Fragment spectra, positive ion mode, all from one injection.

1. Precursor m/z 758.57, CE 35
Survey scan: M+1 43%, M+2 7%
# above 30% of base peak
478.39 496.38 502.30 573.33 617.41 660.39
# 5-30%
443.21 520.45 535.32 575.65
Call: Tentative composition C42H81NO8P+. It comes off at 45.6 min.

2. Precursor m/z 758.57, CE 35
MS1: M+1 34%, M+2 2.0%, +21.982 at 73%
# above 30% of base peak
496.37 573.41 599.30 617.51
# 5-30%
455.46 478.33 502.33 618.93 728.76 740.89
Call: Tentative composition C42H81NO8P+. A better scan would help confirm this. Confidence 0.75. It comes off at 51.4 min.

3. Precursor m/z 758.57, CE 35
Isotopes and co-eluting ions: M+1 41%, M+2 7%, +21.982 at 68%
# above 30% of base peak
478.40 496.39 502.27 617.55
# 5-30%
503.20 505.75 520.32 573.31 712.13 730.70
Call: Tentative composition C42H81NO8P+. It comes off at 51.4 min.

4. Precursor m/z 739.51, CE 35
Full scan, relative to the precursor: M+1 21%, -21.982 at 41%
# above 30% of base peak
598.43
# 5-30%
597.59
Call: Tentative composition C41H73NO8P+. The selected precursor is its M+1 isotope peak. It comes off at 49.8 min.

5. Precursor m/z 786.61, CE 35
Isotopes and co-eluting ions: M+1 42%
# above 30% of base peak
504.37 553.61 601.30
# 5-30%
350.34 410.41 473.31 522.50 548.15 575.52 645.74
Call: Tentative composition C44H85NO8P+. It comes off at 48.0 min.

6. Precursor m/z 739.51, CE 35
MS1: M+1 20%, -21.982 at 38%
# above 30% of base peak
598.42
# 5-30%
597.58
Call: Tentative composition C41H73NO8P+. The selected precursor is its M+1 isotope peak. Confidence 0.70. It comes off at 49.7 min.

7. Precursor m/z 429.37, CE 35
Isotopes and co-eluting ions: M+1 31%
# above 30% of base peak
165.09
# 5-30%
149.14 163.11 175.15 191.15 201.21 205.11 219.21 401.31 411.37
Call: Tentative composition C29H49O2+. The call may need more than this one scan. It comes off at 50.7 min.

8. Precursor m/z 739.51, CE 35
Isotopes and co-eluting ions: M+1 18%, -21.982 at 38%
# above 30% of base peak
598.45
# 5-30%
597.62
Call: Tentative composition C41H73NO8P+. The selected precursor is its M+1 isotope peak. Confidence 0.68. It comes off at 49.9 min.

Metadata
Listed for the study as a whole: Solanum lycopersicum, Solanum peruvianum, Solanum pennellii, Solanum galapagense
Acquired on: LTQ-FT (Thermo Fisher Scientific)
Sample metadata: organism: Solanum lycopersicum; tissue: fruit; cultivar: Micro-Tom
Study: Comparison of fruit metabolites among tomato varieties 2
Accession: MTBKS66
